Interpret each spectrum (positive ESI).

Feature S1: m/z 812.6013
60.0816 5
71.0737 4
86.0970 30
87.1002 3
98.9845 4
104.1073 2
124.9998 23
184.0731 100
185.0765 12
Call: Small ions: 86.0970 C5H12N+, 60.0816 C3H10N+. No confident formula. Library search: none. The spectrum may be mixed. Retention time: 11.8 min. Collision energy 40.

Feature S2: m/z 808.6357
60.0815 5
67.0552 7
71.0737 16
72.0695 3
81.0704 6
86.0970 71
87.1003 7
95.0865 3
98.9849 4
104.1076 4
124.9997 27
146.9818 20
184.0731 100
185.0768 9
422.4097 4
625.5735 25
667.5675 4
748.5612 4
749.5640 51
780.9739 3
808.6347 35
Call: Tentative composition C45H89N2NaO6P+. The selected precursor is its M+1 isotope peak. Retention time: 11.8 min. Collision energy 40.

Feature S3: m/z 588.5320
67.0551 5 C5H7+
69.0705 4 C5H9+
81.0704 9 C6H9+
88.1125 6 C5H14N+
93.0708 3 C7H9+
95.0862 4 C7H11+
146.0853 4
181.8697 4
224.7460 4
296.3430 4
308.2993 4
588.5320 100 precursor
Call: A weak lead: Cer 36:1;O2, C36H71NO3, [M+Na]+. Another ion of the same compound would help confirm this. Retention time: 11.9 min. Collision energy 40.

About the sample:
Organism or sample type: Mus musculus
MS platform: Thermo Q Exactive Plus Orbitrap
Method: positive ion mode, reversed phase C18
Genotype: Fgf21 floxed control (wild type)
Material: heart
Time: 2 weeks post-surgery
Treatment: sham surgery (control)
Run details: sample source: Heart
Study: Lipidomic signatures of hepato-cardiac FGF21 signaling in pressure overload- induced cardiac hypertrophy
